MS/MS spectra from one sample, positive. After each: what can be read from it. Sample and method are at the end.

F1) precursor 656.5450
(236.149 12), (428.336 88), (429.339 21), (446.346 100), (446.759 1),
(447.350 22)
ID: Composition C38H74NO7+; not identified further. RT = 30.1 min

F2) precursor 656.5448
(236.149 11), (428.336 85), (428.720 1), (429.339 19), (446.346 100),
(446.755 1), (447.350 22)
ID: Composition C38H74NO7+; not identified further. RT = 30.0 min

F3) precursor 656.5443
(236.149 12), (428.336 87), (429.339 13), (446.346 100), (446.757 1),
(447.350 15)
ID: Composition C38H74NO7+; not identified further. RT = 31.9 min

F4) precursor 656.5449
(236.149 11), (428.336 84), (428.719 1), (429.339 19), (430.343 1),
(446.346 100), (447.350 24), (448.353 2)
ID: Composition C38H74NO7+; not identified further. RT = 28.5 min

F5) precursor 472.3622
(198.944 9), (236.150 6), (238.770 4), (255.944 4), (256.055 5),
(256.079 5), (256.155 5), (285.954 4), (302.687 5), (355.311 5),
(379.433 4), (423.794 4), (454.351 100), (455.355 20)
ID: Formula candidates: C26H50NO6+, score 0.76. Top candidate: [M+H]+ of C26H49NO6. If C26H50NO6+: main product ions: 454.351 C26H48NO5+, 256.155 C13H22NO4+, 236.150 C10H22NO5+. Neutral losses: H2O to 454.351. RT = 29.2 min

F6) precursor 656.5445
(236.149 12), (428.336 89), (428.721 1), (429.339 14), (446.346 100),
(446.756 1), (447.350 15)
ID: Composition C38H74NO7+; not identified further. RT = 30.5 min

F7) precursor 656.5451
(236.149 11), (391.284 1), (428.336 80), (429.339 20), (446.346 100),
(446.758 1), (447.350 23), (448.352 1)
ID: Composition C38H74NO7+; not identified further. RT = 28.6 min

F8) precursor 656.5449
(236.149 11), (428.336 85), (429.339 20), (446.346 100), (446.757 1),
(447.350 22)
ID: Composition C38H74NO7+; not identified further. RT = 31.5 min

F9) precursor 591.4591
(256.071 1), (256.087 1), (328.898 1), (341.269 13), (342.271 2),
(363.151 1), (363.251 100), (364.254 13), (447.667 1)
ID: No annotation. RT = 33.4 min

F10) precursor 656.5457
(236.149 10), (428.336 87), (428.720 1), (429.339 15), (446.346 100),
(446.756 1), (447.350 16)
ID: Composition C38H74NO7+; not identified further. RT = 32.7 min

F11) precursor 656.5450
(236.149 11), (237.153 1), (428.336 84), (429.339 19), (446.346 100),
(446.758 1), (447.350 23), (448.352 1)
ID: Composition C38H74NO7+; not identified further. RT = 32.2 min

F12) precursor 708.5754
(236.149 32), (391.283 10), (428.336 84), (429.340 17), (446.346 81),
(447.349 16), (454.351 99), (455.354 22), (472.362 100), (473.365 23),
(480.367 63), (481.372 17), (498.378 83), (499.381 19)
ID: Formula candidates: C42H78NO7+, score 0.21. RT = 29.2 min

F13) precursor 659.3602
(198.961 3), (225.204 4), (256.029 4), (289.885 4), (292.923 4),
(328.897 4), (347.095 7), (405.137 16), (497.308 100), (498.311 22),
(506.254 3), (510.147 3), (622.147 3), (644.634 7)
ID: Best ion formula, uncertain: C31H56NaO13+. This scan alone may not settle the call. RT = 36.0 min.
Annotated peaks: 497.308 C25H46NaO8+; 405.137 C15H26NaO11+; 347.095 C12H20NaO10+

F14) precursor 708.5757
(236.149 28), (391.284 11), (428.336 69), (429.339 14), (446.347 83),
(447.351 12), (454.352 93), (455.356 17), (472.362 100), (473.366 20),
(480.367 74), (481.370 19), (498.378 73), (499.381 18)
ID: Formula candidates: C42H78NO7+, score 0.21. RT = 29.3 min

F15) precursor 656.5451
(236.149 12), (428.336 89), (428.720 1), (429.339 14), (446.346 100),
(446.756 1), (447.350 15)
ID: Composition C38H74NO7+; not identified further. RT = 31.3 min

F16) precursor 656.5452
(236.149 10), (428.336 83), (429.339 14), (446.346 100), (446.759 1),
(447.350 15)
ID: Composition C38H74NO7+; not identified further. RT = 28.7 min

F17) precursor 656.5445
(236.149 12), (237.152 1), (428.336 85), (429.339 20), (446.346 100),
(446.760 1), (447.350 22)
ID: Composition C38H74NO7+; not identified further. RT = 30.8 min

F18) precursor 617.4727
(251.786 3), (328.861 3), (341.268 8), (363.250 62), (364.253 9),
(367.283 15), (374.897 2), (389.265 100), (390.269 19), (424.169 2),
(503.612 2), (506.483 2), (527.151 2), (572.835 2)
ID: Composition C36H66NaO6+; not identified further. RT = 28.8 min

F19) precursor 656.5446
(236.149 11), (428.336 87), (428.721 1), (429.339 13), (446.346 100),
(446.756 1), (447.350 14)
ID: Composition C38H74NO7+; not identified further. RT = 29.8 min

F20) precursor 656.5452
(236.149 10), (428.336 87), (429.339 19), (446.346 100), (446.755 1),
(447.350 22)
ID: Composition C38H74NO7+; not identified further. RT = 32.1 min

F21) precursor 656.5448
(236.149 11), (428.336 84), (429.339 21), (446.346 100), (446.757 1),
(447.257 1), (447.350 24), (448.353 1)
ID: Composition C38H74NO7+; not identified further. RT = 29.2 min

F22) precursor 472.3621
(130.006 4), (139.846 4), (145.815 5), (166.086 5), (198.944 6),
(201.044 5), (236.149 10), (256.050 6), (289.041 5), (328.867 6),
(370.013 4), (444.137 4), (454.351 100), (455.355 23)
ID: Formula candidates: C26H50NO6+, score 0.57. Top candidate: [M+H]+ of C26H49NO6. If C26H50NO6+: fragments: 454.351 C26H48NO5+, 236.149 C10H22NO5+, 166.086 C9H12NO2+. Neutral losses: H2O to 454.351. RT = 29.3 min

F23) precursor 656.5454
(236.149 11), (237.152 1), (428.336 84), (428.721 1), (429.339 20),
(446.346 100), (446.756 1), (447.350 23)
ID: Composition C38H74NO7+; not identified further. RT = 32.3 min

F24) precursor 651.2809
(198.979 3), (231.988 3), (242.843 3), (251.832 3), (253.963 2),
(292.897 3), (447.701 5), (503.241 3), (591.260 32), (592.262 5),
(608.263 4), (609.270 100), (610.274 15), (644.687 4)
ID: Neutral losses: C2H2O to 609.270, C2H4O2 to 591.260. RT = 36.5 min

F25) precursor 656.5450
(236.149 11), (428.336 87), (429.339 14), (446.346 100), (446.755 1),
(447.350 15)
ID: Composition C38H74NO7+; not identified further. RT = 30.4 min

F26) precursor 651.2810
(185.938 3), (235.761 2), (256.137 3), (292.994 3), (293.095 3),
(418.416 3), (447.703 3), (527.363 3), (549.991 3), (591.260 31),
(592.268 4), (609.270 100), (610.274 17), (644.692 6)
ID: Neutral losses: C2H2O to 609.270, C2H4O2 to 591.260. RT = 36.4 min

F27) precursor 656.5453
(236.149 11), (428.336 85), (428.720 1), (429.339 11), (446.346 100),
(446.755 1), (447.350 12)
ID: Composition C38H74NO7+; not identified further. RT = 29.6 min

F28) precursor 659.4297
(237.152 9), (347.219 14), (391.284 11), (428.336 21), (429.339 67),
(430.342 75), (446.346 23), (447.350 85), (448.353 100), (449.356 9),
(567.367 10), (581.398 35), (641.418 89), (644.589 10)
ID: Composition C42H59O6+; not identified further. This scan alone may not settle the call. RT = 29.6 min

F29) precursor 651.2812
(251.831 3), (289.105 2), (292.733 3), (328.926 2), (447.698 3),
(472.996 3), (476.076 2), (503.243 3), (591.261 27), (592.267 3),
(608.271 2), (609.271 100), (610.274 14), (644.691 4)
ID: Neutral losses: C2H2O to 609.271, C2H4O2 to 591.261. RT = 36.7 min

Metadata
Sample origin: Saccharina latissima
Acquired on: LTQ Orbitrap
Sample: extract: ethyl acetate; material: seaweed tissue extract
Project: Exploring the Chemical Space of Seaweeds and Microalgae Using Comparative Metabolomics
